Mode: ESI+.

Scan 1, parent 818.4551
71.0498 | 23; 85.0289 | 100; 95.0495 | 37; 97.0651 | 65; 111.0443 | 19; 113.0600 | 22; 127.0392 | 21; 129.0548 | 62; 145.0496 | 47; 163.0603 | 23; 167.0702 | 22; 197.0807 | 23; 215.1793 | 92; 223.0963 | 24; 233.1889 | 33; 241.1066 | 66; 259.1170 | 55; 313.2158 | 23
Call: C40H68NO16+; most likely C40H64O16 as [M+NH4]+. No structure assigned. This scan alone may not settle the call. (p = 0.88). Retention time: 6.0 min.
Annotated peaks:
m/z 313.2158 C21H29O2+
m/z 259.1170 C12H19O6+
m/z 241.1066 C12H17O5+
m/z 223.0963 C12H15O4+
m/z 215.1793 C16H23+
m/z 197.0807 C10H13O4+
m/z 167.0702 C9H11O3+
m/z 163.0603 C6H11O5+
m/z 145.0496 C6H9O4+
m/z 129.0548 C6H9O3+
m/z 127.0392 C6H7O3+
m/z 113.0600 C6H9O2+
m/z 111.0443 C6H7O2+
m/z 97.0651 C6H9O+
m/z 95.0495 C6H7O+
m/z 85.0289 C4H5O2+
m/z 71.0498 C4H7O+

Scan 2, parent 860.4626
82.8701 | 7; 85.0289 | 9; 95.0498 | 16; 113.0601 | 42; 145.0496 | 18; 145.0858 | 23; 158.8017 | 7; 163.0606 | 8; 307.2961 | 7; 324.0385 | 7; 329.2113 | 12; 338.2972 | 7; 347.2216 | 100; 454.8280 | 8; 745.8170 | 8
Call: C42H70NO17+; most likely C42H66O17 as [M+NH4]+. No structure assigned. (p = 0.81). Retention time: 6.1 min.
Possible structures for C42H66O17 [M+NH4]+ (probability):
Echujin, COC1CC(OC2CCC3(C)C(CCC4C3CCC3(C)C(C5=CC(=O)OC5)CCC43O)C2)OC(C)C1OC1OC(COC2OC(CO)C(O)C(O)C2O)C(O)C(O)C1O (14%)
COC1CC(OCC2OC(OCC3OC(OC4CCC5(C)C(CCC6C5CCC5(C)C(C7=CC(=O)OC7)CCC65O)C4)C(O)C(O)C3O)C(O)C(O)C2O)OC(C)C1O (8%)
CC1OC(OC2CC(C)C3(C)C(CCC4C3CCC3(C)C(C5=CC(=O)OC5)CCC43O)C2)CC(O)C1OC1OC(COC2OC(CO)C(O)C(O)C2O)C(O)C(O)C1O (6%)
something else (72%)
Annotated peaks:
m/z 347.2216 C21H31O4+
m/z 329.2113 C21H29O3+
m/z 163.0606 C6H11O5+
m/z 145.0858 C7H13O3+
m/z 145.0496 C6H9O4+
m/z 113.0601 C6H9O2+
m/z 95.0498 C6H7O+
m/z 85.0289 C4H5O2+

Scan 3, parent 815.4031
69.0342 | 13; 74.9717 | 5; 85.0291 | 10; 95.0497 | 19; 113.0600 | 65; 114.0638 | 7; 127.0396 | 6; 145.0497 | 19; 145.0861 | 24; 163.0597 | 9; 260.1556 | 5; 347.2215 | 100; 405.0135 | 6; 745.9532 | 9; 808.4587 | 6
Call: C40H63O17+; most likely C40H62O17 as [M+H]+. No structure assigned. (p = 0.90). Retention time: 6.1 min.
Annotated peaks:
m/z 405.0135 C10H13O17+
m/z 347.2215 C21H31O4+
m/z 163.0597 C6H11O5+
m/z 145.0861 C7H13O3+
m/z 145.0497 C6H9O4+
m/z 127.0396 C6H7O3+
m/z 113.0600 C6H9O2+
m/z 95.0497 C6H7O+
m/z 85.0291 C4H5O2+
m/z 69.0342 C4H5O+

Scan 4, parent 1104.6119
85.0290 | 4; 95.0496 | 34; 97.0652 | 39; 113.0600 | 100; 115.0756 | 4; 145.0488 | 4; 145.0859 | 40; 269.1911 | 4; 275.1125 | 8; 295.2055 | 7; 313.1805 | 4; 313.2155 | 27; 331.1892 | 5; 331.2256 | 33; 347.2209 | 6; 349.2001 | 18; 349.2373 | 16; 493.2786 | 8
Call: C58H90NO19+; most likely C58H86O19 as [M+NH4]+. No structure assigned. Class: Steroids and steroid derivatives. (p = 0.75). Retention time: 6.2 min.
Possible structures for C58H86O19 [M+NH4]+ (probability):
Wilfoside K 1N, COC1CC(OC2C(C)OC(OC3C(C)OC(OC4C(C)OC(OC5CCC6(C)C(=CCC7(O)C6CC(OC(=O)C=Cc6ccccc6)C6(C)C(O)(C(C)=O)CCC76O)C5)CC4OC)CC3OC)CC2OC)OC(C)C1O (38%)
COC1CC(OC2CCC3(C)C(=CCC4(O)C3CC(OC(=O)C=Cc3ccccc3)C3(C)C(C(C)=O)CCC43O)C2)OC(C)C1OC1CC(OC)C(OC2CC(OC)C(OC3OC(C)C(O)C(OC)C3O)C(C)O2)C(C)O1 (16%)
COC1CC(OC2C(C)OC(OC3C(C)OC(OC4C(C)OC(OC5CCC6(C)C(=CCC7(O)C6CC(OC(=O)c6ccccc6)C6(C)C(C(C)=O)CCC76O)C5)CC4OC)CC3OC)CC2OC)OC(C)C1OC(C)=O (4%)
something else (42%)
Annotated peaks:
m/z 493.2786 C27H41O8+
m/z 349.2373 C21H33O4+
m/z 349.2001 C20H29O5+
m/z 347.2209 C21H31O4+
m/z 331.2256 C21H31O3+
m/z 331.1892 C20H27O4+
m/z 313.2155 C21H29O2+
m/z 313.1805 C20H25O3+
m/z 295.2055 C21H27O+
m/z 275.1125 C12H19O7+
m/z 269.1911 C19H25O+
m/z 145.0859 C7H13O3+
m/z 145.0488 C6H9O4+
m/z 113.0600 C6H9O2+
m/z 97.0652 C6H9O+
m/z 95.0496 C6H7O+
m/z 85.0290 C4H5O2+

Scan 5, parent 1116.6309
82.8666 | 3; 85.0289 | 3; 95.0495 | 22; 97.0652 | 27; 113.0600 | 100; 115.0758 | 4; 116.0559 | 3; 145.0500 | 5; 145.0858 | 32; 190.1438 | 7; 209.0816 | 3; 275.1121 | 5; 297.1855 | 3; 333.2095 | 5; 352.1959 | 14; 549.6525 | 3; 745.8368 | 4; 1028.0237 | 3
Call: C56H94NO21+; most likely C56H90O21 as [M+NH4]+. No structure assigned. Class: Steroids and steroid derivatives. (p = 0.88). Retention time: 6.3 min.
Possible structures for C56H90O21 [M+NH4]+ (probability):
CCC1C(OC(C)=O)C(=O)C2C3CC=C4CC(OC5CC(OC)C(OC6CC(OC)C(OC7CC(O)C(OC8CC(OC)C(OC9OC(CO)C(O)C(O)C9O)C(C)O8)C(C)O7)C(C)O6)C(C)O5)CCC4(C)C3CCC12C (7%)
COC1CC(OC2C(O)CC(OC3CCC4(C)C(CCC5C4CCC4(C)C(C6=CC(=O)OC6)CCC54O)C3)OC2C)OC(C)C1OC1CC(OC)C(OC2CC(OC)C(OC3OC(CO)C(O)C(O)C3O)C(C)O2)C(C)O1 (in silico) (6%)
something else (87%)
Annotated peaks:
m/z 352.1959 C15H30NO8+
m/z 275.1121 C12H19O7+
m/z 190.1438 C9H20NO3+
m/z 145.0858 C7H13O3+
m/z 145.0500 C6H9O4+
m/z 113.0600 C6H9O2+
m/z 97.0652 C6H9O+
m/z 95.0495 C6H7O+

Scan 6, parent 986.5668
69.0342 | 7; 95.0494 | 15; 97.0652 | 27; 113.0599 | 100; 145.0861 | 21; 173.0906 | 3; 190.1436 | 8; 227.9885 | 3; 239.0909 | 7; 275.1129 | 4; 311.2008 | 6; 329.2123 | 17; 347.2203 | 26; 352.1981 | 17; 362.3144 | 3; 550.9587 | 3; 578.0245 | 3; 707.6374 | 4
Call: C50H84NO18+; most likely C50H80O18 as [M+NH4]+. No structure assigned. (p = 0.72). Retention time: 6.3 min.
Possible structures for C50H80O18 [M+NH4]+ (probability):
COC1CC(OC2C(O)CC(OC3C(C)OC(OC4C(C)OC(OC5CCC6(C)C(=CCC7(O)C6CC(OC(C)=O)C6(C)C(C(C)=O)CCC76O)C5)CC4OC)CC3OC)OC2C)OC(C)C1O (5%)
COC1CC(OC2C(O)CC(OC3C(C)OC(OC4C(C)OC(OC5CCC6(C)C(=CCC7C6CC(OC(C)=O)C6(C)C(O)(C(C)=O)CCC76O)C5)CC4OC)CC3OC)OC2C)OC(C)C1O (3%)
COC1CC(OC2C(O)CC(OC3C(C)OC(OC4C(C)OC(OC5CCC6(C)C(CCC78OC(C)C9CC(OC(C)=O)C(=O)C9(C)C(CC76)O8)C5)CC4OC)CC3OC)OC2C)OC(C)C1O (3%)
something else (89%)
Annotated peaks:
m/z 352.1981 C15H30NO8+
m/z 347.2203 C21H31O4+
m/z 329.2123 C21H29O3+
m/z 311.2008 C21H27O2+
m/z 275.1129 C12H19O7+
m/z 239.0909 C12H15O5+
m/z 190.1436 C9H20NO3+
m/z 145.0861 C7H13O3+
m/z 113.0599 C6H9O2+
m/z 97.0652 C6H9O+
m/z 95.0494 C6H7O+
m/z 69.0342 C4H5O+

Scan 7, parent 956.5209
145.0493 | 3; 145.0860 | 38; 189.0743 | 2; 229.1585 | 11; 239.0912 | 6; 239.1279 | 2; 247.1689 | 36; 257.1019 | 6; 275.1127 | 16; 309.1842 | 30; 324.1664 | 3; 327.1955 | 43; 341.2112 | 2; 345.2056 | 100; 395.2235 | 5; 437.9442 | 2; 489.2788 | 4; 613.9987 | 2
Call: Tentatively COC1CC(OC2CC3=CCC4C(=O)C(C)(c5ccoc5C)CCC4C3(C)CC2O)OC(C)C1OC1CC(OC)C(OC2CC(OC)C(OC3OC(CO)C(O)C(O)C3O)C(C)O2)C(C)O1 or a related isomer (C48H74O18, [M+NH4]+). (p = 0.52). Retention time: 6.3 min.
Possible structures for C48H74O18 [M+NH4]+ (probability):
COC1CC(OC2CC3=CCC4C(=O)C(C)(c5ccoc5C)CCC4C3(C)CC2O)OC(C)C1OC1CC(OC)C(OC2CC(OC)C(OC3OC(CO)C(O)C(O)C3O)C(C)O2)C(C)O1 (22%)
something else (78%)
Annotated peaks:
m/z 489.2788 C35H37O2+
m/z 395.2235 C25H31O4+
m/z 345.2056 C21H29O4+
m/z 327.1955 C21H27O3+
m/z 309.1842 C21H25O2+
m/z 275.1127 C12H19O7+
m/z 257.1019 C12H17O6+
m/z 247.1689 C16H23O2+
m/z 239.0912 C12H15O5+
m/z 229.1585 C16H21O+
m/z 145.0860 C7H13O3+

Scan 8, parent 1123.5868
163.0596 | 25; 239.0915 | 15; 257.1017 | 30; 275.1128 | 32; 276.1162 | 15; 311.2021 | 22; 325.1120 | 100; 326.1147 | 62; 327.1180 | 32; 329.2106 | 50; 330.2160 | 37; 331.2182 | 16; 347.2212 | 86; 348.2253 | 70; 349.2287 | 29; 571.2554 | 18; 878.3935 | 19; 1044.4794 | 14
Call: Best ion formula, uncertain: C54H91O24+. (p = 0.83). Retention time: 6.3 min.
Possible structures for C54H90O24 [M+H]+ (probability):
Notoginsenoside B, C=C(C)C(=O)CCC(C)(OC1OC(COC2OC(CO)C(O)C(O)C2O)C(O)C(O)C1O)C1CCC2(C)C1C(O)CC1C3(C)CCC(OC4OC(CO)C(O)C(O)C4OC4OC(CO)C(O)C(O)C4O)C(C)(C)C3CCC12C (15%)
CC(C)=CCCC(C)(OC1OC(COC2OC(CO)C(O)C(O)C2O)C(O)C(O)C1O)C1CCC2(C)C1C(O)CC1C3(C)CCC(OC4OC(CO)C(O)C(O)C4OC4OC(CO)C(O)C(O)C4O)C(C)(C)C3=CC(O)C12C (6%)
something else (79%)
Annotated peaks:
m/z 347.2212 C21H31O4+
m/z 329.2106 C21H29O3+
m/z 326.1147 C19H18O5+•
m/z 325.1120 C12H21O10+
m/z 311.2021 C21H27O2+
m/z 275.1128 C12H19O7+
m/z 257.1017 C12H17O6+
m/z 239.0915 C12H15O5+
m/z 163.0596 C6H11O5+

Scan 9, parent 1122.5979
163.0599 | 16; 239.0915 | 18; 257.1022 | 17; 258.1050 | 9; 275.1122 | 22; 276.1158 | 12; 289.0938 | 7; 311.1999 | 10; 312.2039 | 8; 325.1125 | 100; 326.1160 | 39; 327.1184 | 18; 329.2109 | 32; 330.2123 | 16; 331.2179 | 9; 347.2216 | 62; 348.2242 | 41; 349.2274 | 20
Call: C54H90NO23+; most likely C54H86O23 as [M+NH4]+. No structure assigned. The selected precursor is its M+2 isotope peak. (p = 0.91). Retention time: 6.3 min.

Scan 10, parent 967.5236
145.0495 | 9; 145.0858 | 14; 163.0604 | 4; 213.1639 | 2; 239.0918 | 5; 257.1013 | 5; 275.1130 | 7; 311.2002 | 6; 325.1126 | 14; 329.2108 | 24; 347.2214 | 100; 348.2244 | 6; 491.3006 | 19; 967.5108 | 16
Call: Best ion formula, uncertain: C48H80NaO18+. This ion alone may not settle the call. (p = 0.80). Retention time: 6.4 min.
Annotated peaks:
m/z 329.2108 C21H29O3+
m/z 325.1126 C12H21O10+
m/z 311.2002 C21H27O2+
m/z 275.1130 C12H19O7+
m/z 257.1013 C12H17O6+
m/z 239.0918 C12H15O5+
m/z 145.0858 C7H13O3+
m/z 145.0495 C6H9O4+

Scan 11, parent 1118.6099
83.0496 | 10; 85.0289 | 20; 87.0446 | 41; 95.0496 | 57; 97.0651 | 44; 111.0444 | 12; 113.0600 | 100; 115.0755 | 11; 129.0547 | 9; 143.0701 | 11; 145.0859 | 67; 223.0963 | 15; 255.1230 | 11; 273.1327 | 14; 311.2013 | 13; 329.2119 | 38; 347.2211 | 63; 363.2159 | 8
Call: Tentatively COC1CC(OOC2CCC3(C)C(=CCC45OC(C)C6CCC(=O)C6(C)C(CC43)O5)C2)OC(C)C1OC1CC(OC)C(OC2CC(OC)C(OC3CC(OC)C(OC4OC(CO)C(O)C(O)C4O)C(C)O3)C(C)O2)C(C)O1 or a related isomer (C55H88O22, [M+NH4]+). (p = 0.51). Retention time: 6.5 min.
Possible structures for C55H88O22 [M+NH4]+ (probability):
COC1CC(OC2CCC3(C)C(=CCC45OC(C)C6CC(O)C(=O)C6(C)C(CC43)O5)C2)OC(C)C1OC1CC(OC)C(OC2CC(OC)C(OC3CC(OC)C(OC4OC(CO)C(O)C(O)C4O)C(C)O3)C(C)O2)C(C)O1 (in silico) (13%)
COC1CC(OOC2CCC3(C)C(=CCC45OC(C)C6CCC(=O)C6(C)C(CC43)O5)C2)OC(C)C1OC1CC(OC)C(OC2CC(OC)C(OC3CC(OC)C(OC4OC(CO)C(O)C(O)C4O)C(C)O3)C(C)O2)C(C)O1 (7%)
COC1CC(OC2C(C)OC(C3CCC4(CO)C(=CCC5C4CCC4(C)C6C7COC6(C)OC54O7)C3)CC2OC)OC(C)C1OC1CC(OC)C(OC2OC(C)C(OC3OC(CO)C(O)C(O)C3O)C(OC)C2O)C(C)O1 (5%)
COC1CC(OC2CCC3(CO)C(=CCC4C3CCC3(C)C5C6COC5(C)OC43O6)C2)OC(C)C1OC1CC(OC)C(OC2CC(OC)C(OC3CC(OC)C(OC4OC(CO)C(O)C(O)C4O)C(C)O3)C(C)O2)C(C)O1 (in silico) (4%)
something else (71%)
Annotated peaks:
m/z 363.2159 C21H31O5+
m/z 347.2211 C21H31O4+
m/z 329.2119 C21H29O3+
m/z 311.2013 C21H27O2+
m/z 273.1327 C13H21O6+
m/z 255.1230 C13H19O5+
m/z 223.0963 C12H15O4+
m/z 145.0859 C7H13O3+
m/z 143.0701 C7H11O3+
m/z 129.0547 C6H9O3+
m/z 115.0755 C6H11O2+
m/z 113.0600 C6H9O2+
m/z 111.0444 C6H7O2+
m/z 97.0651 C6H9O+
m/z 95.0496 C6H7O+
m/z 87.0446 C4H7O2+
m/z 85.0289 C4H5O2+
m/z 83.0496 C5H7O+

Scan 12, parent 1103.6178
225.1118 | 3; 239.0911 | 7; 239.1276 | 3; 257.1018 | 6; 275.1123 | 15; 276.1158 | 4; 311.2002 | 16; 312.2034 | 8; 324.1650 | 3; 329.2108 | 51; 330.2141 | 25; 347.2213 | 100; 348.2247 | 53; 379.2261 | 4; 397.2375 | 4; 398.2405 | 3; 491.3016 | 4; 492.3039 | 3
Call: C55H92NO21+; most likely C55H88O21 as [M+NH4]+. No structure assigned. The selected precursor is its M+1 isotope peak. (p = 0.91). Retention time: 6.5 min.

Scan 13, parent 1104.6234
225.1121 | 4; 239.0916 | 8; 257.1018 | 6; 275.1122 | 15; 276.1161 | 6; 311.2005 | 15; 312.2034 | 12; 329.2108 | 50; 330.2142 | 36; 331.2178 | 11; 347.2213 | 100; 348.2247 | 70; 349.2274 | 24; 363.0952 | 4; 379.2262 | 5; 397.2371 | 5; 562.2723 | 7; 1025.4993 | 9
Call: C55H92NO21+; most likely C55H88O21 as [M+NH4]+. No structure assigned. The selected precursor is its M+2 isotope peak. (p = 0.89). Retention time: 6.5 min.

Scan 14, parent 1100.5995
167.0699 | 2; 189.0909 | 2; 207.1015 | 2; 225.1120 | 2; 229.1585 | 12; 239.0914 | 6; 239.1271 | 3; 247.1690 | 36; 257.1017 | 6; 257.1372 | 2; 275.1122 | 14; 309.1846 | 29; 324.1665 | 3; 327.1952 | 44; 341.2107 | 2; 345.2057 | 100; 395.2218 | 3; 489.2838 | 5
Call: C55H90NO21+; most likely C55H86O21 as [M+NH4]+. No structure assigned. This scan alone may not settle the call. (p = 0.92). Retention time: 6.6 min.
Possible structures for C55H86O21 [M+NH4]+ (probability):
COC1CC(OC2CC3=CCC4C(=O)C(C)(c5ccoc5C)CCC4C3(C)CC2O)OC(C)C1OC1CC(OC)C(OC2CC(OC)C(OC3CC(OC)C(OC4OC(CO)C(O)C(O)C4O)C(C)O3)C(C)O2)C(C)O1 (in silico) (15%)
COC1=C(OC2CC(OC)C(OC3CC(OC)C(OC4OC(C)C(OC5OC(CO)C(O)C(O)C5O)C(OC)C4O)C(C)O3)C(C)O2)C(C)OC(C2CCC3(C)C(=CCC4C3CCC3(C)C5C6COC5(C)OC43O6)C2)C1 (11%)
something else (74%)
Annotated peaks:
m/z 489.2838 C28H41O7+
m/z 345.2057 C21H29O4+
m/z 327.1952 C21H27O3+
m/z 309.1846 C21H25O2+
m/z 275.1122 C12H19O7+
m/z 257.1017 C12H17O6+
m/z 247.1690 C16H23O2+
m/z 239.0914 C12H15O5+
m/z 229.1585 C16H21O+

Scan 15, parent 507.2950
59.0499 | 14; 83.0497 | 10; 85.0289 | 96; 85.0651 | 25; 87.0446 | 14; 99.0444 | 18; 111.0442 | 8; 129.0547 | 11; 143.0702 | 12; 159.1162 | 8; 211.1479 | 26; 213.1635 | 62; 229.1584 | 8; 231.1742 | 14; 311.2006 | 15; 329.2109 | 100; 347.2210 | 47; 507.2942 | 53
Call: C28H43O8+; most likely C28H42O8 as [M+H]+. No structure assigned. (p = 0.74). Retention time: 6.6 min.
Annotated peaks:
m/z 507.2942 C28H43O8+ (precursor)
m/z 347.2210 C21H31O4+
m/z 329.2109 C21H29O3+
m/z 311.2006 C21H27O2+
m/z 231.1742 C16H23O+
m/z 229.1584 C16H21O+
m/z 213.1635 C16H21+
m/z 211.1479 C16H19+
m/z 159.1162 C12H15+
m/z 143.0702 C7H11O3+
m/z 129.0547 C6H9O3+
m/z 111.0442 C6H7O2+
m/z 99.0444 C5H7O2+
m/z 87.0446 C4H7O2+
m/z 85.0651 C5H9O+
m/z 85.0289 C4H5O2+
m/z 83.0497 C5H7O+
m/z 59.0499 C3H7O+

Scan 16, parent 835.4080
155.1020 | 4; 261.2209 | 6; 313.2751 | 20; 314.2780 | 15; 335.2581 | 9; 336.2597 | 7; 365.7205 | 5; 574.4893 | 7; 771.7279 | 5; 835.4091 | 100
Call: Ion formula C41H64NaO16+; adduct and structure open. This ion alone may not settle the call. Retention time: 6.6 min.

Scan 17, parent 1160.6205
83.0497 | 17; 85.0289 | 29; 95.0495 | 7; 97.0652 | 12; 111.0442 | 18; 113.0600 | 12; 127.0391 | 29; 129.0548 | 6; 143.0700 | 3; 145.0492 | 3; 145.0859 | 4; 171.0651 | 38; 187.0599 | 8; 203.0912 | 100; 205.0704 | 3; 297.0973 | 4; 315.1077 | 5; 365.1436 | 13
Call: Best ion formula, uncertain: C57H94NO23+. (p = 0.51). Retention time: 6.7 min.
Annotated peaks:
m/z 365.1436 C15H25O10+
m/z 315.1077 C14H19O8+
m/z 203.0912 C9H15O5+
m/z 187.0599 C8H11O5+
m/z 171.0651 C8H11O4+
m/z 129.0548 C6H9O3+
m/z 127.0391 C6H7O3+
m/z 113.0600 C6H9O2+
m/z 111.0442 C6H7O2+
m/z 97.0652 C6H9O+
m/z 95.0495 C6H7O+
m/z 85.0289 C4H5O2+
m/z 83.0497 C5H7O+

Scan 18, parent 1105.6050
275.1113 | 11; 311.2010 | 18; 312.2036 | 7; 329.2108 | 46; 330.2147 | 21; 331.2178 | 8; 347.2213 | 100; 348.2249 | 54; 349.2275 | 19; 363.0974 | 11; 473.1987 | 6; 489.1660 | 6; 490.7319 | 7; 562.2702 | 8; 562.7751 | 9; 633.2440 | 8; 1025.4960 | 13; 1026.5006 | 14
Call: C54H90NO22+; most likely C54H86O22 as [M+NH4]+. No structure assigned. The selected precursor is its M+1 isotope peak. (p = 0.83). Retention time: 6.7 min.

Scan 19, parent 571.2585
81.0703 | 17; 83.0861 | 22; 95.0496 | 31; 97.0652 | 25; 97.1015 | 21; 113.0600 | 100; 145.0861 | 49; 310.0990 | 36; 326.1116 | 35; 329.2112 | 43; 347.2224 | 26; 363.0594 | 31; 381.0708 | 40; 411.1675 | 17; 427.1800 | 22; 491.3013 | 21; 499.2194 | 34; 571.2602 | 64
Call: Precursor loses SO3 to 491.3013. Fragments with one fitting formula: 145.0861 C7H13O3+, 113.0600 C6H9O2+, 97.1015 C7H13+, 97.0652 C6H9O+, 95.0496 C6H7O+, 83.0861 C6H11+, 81.0703 C6H9+. No formula scored well. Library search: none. Retention time: 6.9 min.

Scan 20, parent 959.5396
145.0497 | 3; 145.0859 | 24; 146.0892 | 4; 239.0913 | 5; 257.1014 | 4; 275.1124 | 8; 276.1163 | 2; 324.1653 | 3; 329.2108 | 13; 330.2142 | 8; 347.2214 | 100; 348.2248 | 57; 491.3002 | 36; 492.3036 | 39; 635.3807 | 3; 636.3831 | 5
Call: C48H80NO18+; most likely C48H76O18 as [M+NH4]+. No structure assigned. The selected precursor is its M+1 isotope peak. (p = 0.92). Retention time: 6.9 min.

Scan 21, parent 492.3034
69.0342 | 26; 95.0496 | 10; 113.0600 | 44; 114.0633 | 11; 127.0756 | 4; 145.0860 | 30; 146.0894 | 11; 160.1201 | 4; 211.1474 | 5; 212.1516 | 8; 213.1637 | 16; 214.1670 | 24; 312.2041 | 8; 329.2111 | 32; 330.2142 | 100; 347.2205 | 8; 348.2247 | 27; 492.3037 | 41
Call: Best ion formula, uncertain: C28H43O7+. The selected precursor is its M+1 isotope peak. Retention time: 6.9 min.

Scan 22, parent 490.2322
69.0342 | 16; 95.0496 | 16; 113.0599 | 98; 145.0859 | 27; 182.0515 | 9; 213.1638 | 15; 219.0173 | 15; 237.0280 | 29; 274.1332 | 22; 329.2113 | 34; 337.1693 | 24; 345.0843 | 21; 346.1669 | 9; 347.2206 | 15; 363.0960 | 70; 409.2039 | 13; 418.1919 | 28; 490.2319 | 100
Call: Fragments with one fitting formula: 113.0599 C6H9O2+, 95.0496 C6H7O+, 69.0342 C4H5O+. No formula scored well. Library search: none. Retention time: 6.9 min.

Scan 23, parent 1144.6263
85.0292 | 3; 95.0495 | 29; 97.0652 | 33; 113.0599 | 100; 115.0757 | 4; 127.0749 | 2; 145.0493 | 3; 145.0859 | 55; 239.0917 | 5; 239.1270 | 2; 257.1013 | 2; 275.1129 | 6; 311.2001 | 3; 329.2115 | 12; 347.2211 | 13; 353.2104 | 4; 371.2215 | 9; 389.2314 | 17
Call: Fragments with one fitting formula: 113.0599 C6H9O2+, 97.0652 C6H9O+, 95.0495 C6H7O+. No formula scored well. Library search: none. Retention time: 7.1 min.

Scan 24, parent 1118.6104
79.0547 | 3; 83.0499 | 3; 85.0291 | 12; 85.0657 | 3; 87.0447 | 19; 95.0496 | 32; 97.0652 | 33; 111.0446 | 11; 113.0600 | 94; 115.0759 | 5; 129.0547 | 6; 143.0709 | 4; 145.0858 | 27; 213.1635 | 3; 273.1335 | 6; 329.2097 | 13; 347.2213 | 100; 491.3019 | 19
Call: Tentatively COC1CC(OOC2CCC3(C)C(=CCC45OC(C)C6CCC(=O)C6(C)C(CC43)O5)C2)OC(C)C1OC1CC(OC)C(OC2CC(OC)C(OC3CC(OC)C(OC4OC(CO)C(O)C(O)C4O)C(C)O3)C(C)O2)C(C)O1 or a related isomer (C55H88O22, [M+NH4]+). (p = 0.51). Retention time: 7.1 min.
Possible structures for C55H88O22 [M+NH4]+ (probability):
COC1CC(OC2CCC3(C)C(=CCC45OC(C)C6CC(O)C(=O)C6(C)C(CC43)O5)C2)OC(C)C1OC1CC(OC)C(OC2CC(OC)C(OC3CC(OC)C(OC4OC(CO)C(O)C(O)C4O)C(C)O3)C(C)O2)C(C)O1 (in silico) (13%)
COC1CC(OOC2CCC3(C)C(=CCC45OC(C)C6CCC(=O)C6(C)C(CC43)O5)C2)OC(C)C1OC1CC(OC)C(OC2CC(OC)C(OC3CC(OC)C(OC4OC(CO)C(O)C(O)C4O)C(C)O3)C(C)O2)C(C)O1 (7%)
COC1CC(OC2C(C)OC(C3CCC4(CO)C(=CCC5C4CCC4(C)C6C7COC6(C)OC54O7)C3)CC2OC)OC(C)C1OC1CC(OC)C(OC2OC(C)C(OC3OC(CO)C(O)C(O)C3O)C(OC)C2O)C(C)O1 (5%)
COC1CC(OC2CCC3(CO)C(=CCC4C3CCC3(C)C5C6COC5(C)OC43O6)C2)OC(C)C1OC1CC(OC)C(OC2CC(OC)C(OC3CC(OC)C(OC4OC(CO)C(O)C(O)C4O)C(C)O3)C(C)O2)C(C)O1 (in silico) (4%)
something else (71%)
Annotated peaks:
m/z 491.3019 C28H43O7+
m/z 347.2213 C21H31O4+
m/z 329.2097 C21H29O3+
m/z 273.1335 C13H21O6+
m/z 145.0858 C7H13O3+
m/z 129.0547 C6H9O3+
m/z 115.0759 C6H11O2+
m/z 113.0600 C6H9O2+
m/z 111.0446 C6H7O2+
m/z 97.0652 C6H9O+
m/z 95.0496 C6H7O+
m/z 87.0447 C4H7O2+
m/z 85.0291 C4H5O2+

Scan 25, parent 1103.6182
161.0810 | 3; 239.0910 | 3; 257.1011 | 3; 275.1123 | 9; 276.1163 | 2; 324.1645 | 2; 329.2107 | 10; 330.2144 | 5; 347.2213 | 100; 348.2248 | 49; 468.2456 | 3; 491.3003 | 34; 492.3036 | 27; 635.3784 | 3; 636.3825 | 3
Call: C55H92NO21+; most likely C55H88O21 as [M+NH4]+. No structure assigned. The selected precursor is its M+1 isotope peak. (p = 0.91). Retention time: 7.2 min.

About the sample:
Organism or sample type: Pachypodium horombense
MS platform: Orbitrap Fusion
Material: leaf
Setting: botanical garden, adult live plants
Title: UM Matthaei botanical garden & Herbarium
